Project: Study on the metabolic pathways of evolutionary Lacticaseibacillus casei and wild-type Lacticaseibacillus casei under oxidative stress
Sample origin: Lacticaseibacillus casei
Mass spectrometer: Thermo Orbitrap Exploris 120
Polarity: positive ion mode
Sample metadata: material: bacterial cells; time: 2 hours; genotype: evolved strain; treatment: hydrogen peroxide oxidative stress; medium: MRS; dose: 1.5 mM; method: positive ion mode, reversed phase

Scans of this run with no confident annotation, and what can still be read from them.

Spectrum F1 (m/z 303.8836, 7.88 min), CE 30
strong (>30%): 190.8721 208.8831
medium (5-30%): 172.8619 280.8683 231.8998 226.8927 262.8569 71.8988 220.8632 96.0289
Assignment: Likely inorganic or metal-containing ion.

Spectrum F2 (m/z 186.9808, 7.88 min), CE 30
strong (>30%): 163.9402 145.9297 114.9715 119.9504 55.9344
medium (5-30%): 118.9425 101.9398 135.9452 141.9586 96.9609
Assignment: Likely inorganic or metal-containing ion. The spectrum may be mixed.

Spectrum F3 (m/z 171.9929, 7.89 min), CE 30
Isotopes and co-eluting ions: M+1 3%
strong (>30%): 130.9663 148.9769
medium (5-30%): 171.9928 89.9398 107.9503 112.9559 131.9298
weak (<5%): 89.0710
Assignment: Likely inorganic or metal-containing ion.

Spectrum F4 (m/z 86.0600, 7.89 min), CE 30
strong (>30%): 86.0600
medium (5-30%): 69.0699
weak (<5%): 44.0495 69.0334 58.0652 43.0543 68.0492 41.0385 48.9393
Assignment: C4H8NO+; most likely C4H7NO as [M+H]+. No structure assigned. The spectrum may be mixed.
Annotated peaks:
- 86.0600: C4H8NO+ precursor
- 69.0334: C4H5O+ (NH3 lost)
- 68.0492: C4H6N+ (H2O lost)
- 58.0652: C3H8N+ (CO lost)
- 44.0495: C2H6N+ (C2H2O lost)
- 43.0543: C3H7+ (HNCO lost)
- 41.0385: C3H5+ (CH3NO lost)

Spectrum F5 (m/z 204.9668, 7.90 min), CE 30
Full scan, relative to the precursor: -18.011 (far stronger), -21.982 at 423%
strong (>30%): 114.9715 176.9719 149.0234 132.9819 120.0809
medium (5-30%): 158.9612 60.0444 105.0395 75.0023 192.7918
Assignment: Likely inorganic or metal-containing ion.

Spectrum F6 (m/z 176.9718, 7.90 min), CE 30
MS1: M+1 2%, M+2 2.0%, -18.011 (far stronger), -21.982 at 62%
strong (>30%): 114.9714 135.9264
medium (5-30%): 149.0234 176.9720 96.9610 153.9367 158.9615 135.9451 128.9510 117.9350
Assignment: Likely inorganic or metal-containing ion.

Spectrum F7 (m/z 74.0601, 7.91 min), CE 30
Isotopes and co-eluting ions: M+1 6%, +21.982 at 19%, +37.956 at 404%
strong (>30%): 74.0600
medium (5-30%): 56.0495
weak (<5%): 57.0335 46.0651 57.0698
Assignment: C3H8NO+; most likely C3H7NO as [M+H]+. No structure assigned.
Candidates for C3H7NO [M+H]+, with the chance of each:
- 22% Aminoacetone, CC(=O)CN
- 9% Propanamide, CCC(N)=O
- 3% 2-aminoprop-2-en-1-ol, C=C(N)CO
- 66% not listed
Annotated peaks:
- 74.0600: C3H8NO+ precursor
- 57.0335: C3H5O+ (NH3 lost)
- 56.0495: C3H6N+ (H2O lost)
- 46.0651: C2H8N+ (CO lost)

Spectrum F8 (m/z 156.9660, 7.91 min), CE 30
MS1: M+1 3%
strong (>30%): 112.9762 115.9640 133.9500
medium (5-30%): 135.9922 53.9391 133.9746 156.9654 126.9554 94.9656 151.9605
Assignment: Likely inorganic or metal-containing ion.
